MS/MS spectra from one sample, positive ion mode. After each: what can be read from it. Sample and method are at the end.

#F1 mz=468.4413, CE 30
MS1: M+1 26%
peak 52.0490 / 6 | peak 62.0600 / 6 <C2H8NO+> | peak 85.0647 / 3 | peak 89.0596 / 4 | peak 133.0866 / 3 | peak 311.2938 / 21 <C20H39O2+ loss of C9H19NO> | peak 328.3196 / 12 <C20H42NO2+ loss of C9H16O> | peak 368.3520 / 76 <C23H46NO2+ loss of C6H12O> | peak 369.3567 / 6 | peak 468.4409 / 100 <precursor>
Annotation: [M+H]+ of C29H57NO3; a weak lead is CCCCCCCCCCCCCCCCCC(=O)OCCN1C(C)(C)CC(O)CC1(C)C or something close to it. (p = 0.70). tR 557 s.
Candidates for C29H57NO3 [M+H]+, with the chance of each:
CCCCCCCCCCCCCCCCCC(=O)OCCN1C(C)(C)CC(O)CC1(C)C, p=0.70
something else, p=0.30

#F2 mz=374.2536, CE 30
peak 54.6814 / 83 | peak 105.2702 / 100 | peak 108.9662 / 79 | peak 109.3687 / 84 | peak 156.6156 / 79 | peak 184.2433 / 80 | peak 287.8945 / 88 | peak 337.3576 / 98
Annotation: Ion formula probably C19H36NO6+. A better scan would help confirm this. Much of the strong signal is not assigned to this ion. The spectrum may be mixed. tR 557 s.

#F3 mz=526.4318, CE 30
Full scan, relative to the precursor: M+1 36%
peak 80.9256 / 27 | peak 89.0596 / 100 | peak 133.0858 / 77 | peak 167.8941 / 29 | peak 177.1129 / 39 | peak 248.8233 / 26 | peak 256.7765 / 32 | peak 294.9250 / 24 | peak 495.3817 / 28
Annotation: Ion formula probably C27H60NO8+. A better scan would help confirm this. tR 558 s.

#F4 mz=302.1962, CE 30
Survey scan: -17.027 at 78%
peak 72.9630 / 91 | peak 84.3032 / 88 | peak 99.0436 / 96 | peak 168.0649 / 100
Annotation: Ion formula probably C15H28NO5+. A better scan would help confirm this. Much of the strong signal is not assigned to this ion. tR 558 s.

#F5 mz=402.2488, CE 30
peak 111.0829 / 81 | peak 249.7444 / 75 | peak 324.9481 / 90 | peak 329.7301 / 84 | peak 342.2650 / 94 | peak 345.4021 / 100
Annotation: Ion formula probably C20H36NO7+. Another ion of the same compound would help confirm this. Much of the strong signal is not assigned to this ion. The spectrum may be mixed. tR 556 s.

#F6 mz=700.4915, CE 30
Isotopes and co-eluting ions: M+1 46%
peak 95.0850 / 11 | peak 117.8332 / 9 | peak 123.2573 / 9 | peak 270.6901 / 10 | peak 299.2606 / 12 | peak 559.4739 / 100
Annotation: Ion formula C38H71NO8P+; adduct and structure open. tR 558 s.

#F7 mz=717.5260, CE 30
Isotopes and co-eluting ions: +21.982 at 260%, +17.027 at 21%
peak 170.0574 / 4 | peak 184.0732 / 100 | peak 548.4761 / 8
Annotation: [M+H]+ of C39H74NO8P; a weak lead is CCCCCCC=CCCCCCCCC(=O)OCC(COP(=O)(O)OCCN(C)C)OC(=O)CCCCCCCC=CCCCCCC or something close to it. What was isolated is the M+1 isotope of that ion. (p = 0.52). tR 559 s.

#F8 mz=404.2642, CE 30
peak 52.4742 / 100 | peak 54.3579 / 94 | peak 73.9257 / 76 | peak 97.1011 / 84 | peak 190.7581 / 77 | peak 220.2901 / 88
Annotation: Ion formula probably C20H38NO7+. Another ion of the same compound would help confirm this. Much of the strong signal is not assigned to this ion. The spectrum may be mixed. tR 558 s.

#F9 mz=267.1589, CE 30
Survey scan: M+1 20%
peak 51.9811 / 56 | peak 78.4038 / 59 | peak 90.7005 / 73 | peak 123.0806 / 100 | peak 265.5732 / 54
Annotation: Ion formula C15H23O4+; adduct and structure open. A better scan would help confirm this. Much of the strong signal is not assigned to this ion. tR 559 s.

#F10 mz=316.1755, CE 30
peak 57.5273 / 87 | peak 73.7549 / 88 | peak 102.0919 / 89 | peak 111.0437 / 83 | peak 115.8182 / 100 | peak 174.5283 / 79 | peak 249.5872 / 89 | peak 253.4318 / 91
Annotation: Ion formula probably C15H26NO6+. Much of the strong signal is not assigned to this ion. The spectrum may be mixed. tR 556 s.

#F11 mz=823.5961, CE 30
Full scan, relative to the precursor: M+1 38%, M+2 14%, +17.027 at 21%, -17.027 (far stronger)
peak 110.9141 / 13 | peak 120.9705 / 12 | peak 184.0732 / 100 <C5H15NO4P+> | peak 186.1433 / 13 | peak 480.8785 / 15
Annotation: C46H84N2O8P+; most likely C46H80NO8P as [M+NH4]+. No structure assigned. (p = 0.72). tR 556 s.

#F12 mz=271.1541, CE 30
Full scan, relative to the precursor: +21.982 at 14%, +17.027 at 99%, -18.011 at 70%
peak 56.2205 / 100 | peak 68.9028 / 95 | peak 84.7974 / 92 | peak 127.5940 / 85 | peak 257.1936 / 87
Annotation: Ion formula probably C14H23O5+. Another ion of the same compound would help confirm this. Much of the strong signal is not assigned to this ion. tR 556 s.

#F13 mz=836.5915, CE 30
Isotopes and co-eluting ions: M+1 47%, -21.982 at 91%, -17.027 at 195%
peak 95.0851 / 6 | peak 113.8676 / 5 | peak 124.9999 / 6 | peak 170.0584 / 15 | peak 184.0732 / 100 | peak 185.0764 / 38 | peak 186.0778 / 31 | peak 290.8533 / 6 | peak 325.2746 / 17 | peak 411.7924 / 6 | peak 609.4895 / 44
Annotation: Ion formula probably C44H85NO11P+. What was isolated is the M+2 isotope of that ion. tR 557 s.

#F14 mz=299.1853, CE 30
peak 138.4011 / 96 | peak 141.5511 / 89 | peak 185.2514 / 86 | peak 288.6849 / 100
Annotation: Ion formula probably C16H27O5+. Another ion of the same compound would help confirm this. Much of the strong signal is not assigned to this ion. The spectrum may be mixed. tR 557 s.

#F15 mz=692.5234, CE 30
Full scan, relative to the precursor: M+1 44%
peak 123.0806 / 3 | peak 184.0731 / 100 <C5H15NO4P+>
Annotation: Likely the lipid PC 29:0 (C37H74NO8P, [M+H]+). A better scan would help confirm this. (p = 0.77). tR 557 s.

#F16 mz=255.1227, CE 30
peak 132.9421 / 90 | peak 179.1056 / 100 <C11H15O2+ loss of C2H4O3> | peak 191.1065 / 82 <C12H15O2+ loss of CH2O2 + H2O> | peak 236.8761 / 77
Annotation: Ion formula probably C13H19O5+. Another ion of the same compound would help confirm this. (p = 0.63) The spectrum may be mixed. tR 557 s.

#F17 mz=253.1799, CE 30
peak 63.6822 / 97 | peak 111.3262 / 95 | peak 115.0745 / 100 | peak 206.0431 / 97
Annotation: Ion formula C15H25O3+; adduct and structure open. A better scan would help confirm this. Much of the strong signal is not assigned to this ion. The spectrum may be mixed. tR 559 s.

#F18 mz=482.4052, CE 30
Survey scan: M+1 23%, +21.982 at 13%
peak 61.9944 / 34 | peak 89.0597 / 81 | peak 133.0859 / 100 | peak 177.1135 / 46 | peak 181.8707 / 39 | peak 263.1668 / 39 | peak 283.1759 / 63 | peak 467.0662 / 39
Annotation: [M+NH4]+ of C25H52O7; a weak lead is CCCCCCCCCCCCCOCCOCCOCCOCCOCCOCCO or something close to it. tR 556 s.

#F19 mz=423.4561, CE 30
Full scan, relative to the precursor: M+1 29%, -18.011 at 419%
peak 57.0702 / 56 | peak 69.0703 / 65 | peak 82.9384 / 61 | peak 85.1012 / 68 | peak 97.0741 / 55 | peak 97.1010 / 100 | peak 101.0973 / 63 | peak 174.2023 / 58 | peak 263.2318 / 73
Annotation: Ion formula probably C29H59O+. Another ion of the same compound would help confirm this. tR 559 s.

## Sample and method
Sample origin: Caenorhabditis elegans
Mass spectrometer: Thermo Orbitrap ID-X Tribrid
Medium: NGM plates with OP50, 51 mM NaCl
Genotype: wild type
Time: day 1 adult
Method: positive mode lipidomics, C18
Material: whole worms (day 1 adults)
Sample: sample source: C.Elegans tissue
Study: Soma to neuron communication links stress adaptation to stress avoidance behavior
